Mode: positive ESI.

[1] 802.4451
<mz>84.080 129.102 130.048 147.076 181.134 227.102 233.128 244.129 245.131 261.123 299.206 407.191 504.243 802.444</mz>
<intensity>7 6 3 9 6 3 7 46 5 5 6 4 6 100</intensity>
<assignment>"C5H10N+" "C6H13N2O+" "" "C5H11N2O3+" "C10H17N2O+" "" "C13H17N2O2+" "" "" "C14H17N2O3+" "C14H27N4O3+" "" "" "C38H60N9O10+ precursor"</assignment>
Result: [M+H]+ of C38H59N9O10; a weak lead is CC(NC(=O)C(N)CCCCN)C(=O)NC(C(=O)N1CCCC1C(=O)NC(Cc1ccc(O)cc1)C(=O)N1CCCC1C(=O)NC(CCC(N)=O)C(=O)O)C(C)C or something close to it. Likely class: Carboxylic acids and derivatives. RT = 2.0 min.
Candidates for C38H59N9O10 [M+H]+, with the chance of each: 0.56 CC(NC(=O)C(N)CCCCN)C(=O)NC(C(=O)N1CCCC1C(=O)NC(Cc1ccc(O)cc1)C(=O)N1CCCC1C(=O)NC(CCC(N)=O)C(=O)O)C(C)C; 0.44 not listed

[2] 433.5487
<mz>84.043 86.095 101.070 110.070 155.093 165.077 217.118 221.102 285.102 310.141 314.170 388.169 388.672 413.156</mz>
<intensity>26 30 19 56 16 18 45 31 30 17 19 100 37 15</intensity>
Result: Small ions: 101.070 C4H9N2O+, 86.095 C5H12N+. Often a marker: 86.095 (leucine or isoleucine immonium); isomers are possible. No confident formula. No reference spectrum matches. RT = 2.0 min

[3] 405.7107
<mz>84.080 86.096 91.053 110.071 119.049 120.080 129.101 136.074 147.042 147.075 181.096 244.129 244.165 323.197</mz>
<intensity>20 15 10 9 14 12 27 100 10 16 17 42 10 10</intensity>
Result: Small ions: 86.096 C5H12N+, 84.080 C5H10N+. Often a marker: 84.080 (lysine or pipecolate immonium); isomers are possible. No confident formula. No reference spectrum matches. RT = 2.0 min

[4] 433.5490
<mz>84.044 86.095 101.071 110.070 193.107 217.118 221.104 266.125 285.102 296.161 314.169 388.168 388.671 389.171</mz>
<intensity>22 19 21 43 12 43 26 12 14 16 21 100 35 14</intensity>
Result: Small ions: 101.071 C4H9N2O+, 86.095 C5H12N+. Often a marker: 86.095 (leucine or isoleucine immonium); isomers are possible. No confident formula. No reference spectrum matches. RT = 2.0 min

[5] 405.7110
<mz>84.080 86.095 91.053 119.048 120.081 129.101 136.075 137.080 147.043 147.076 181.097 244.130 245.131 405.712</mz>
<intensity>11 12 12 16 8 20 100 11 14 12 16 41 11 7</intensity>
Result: Small ions: 120.081 C8H10N+, 86.095 C5H12N+, 84.080 C5H10N+. No confident formula. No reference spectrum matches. RT = 2.0 min

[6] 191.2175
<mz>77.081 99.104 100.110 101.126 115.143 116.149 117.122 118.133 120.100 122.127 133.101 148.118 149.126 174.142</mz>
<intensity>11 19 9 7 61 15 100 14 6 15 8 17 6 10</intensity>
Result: No confident formula. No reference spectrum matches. RT = 3.0 min

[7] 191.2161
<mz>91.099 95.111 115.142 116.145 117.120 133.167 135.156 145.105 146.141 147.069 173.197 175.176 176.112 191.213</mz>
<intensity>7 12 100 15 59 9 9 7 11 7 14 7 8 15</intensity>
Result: No confident formula. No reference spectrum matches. RT = 3.0 min

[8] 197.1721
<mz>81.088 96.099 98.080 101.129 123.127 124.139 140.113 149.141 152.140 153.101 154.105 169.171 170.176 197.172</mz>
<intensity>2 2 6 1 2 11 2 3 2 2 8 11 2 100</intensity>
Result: Small ions: 149.141 C5H17N4O+. No confident formula. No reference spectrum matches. RT = 3.1 min

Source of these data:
Organism: Escherichia coli
MS platform: maXis 4G
Preparation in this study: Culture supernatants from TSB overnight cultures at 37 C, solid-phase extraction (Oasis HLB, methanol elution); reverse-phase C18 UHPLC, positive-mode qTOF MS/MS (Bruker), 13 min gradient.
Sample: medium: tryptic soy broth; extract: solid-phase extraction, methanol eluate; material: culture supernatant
Data set: AMG Bloom Attack
Repository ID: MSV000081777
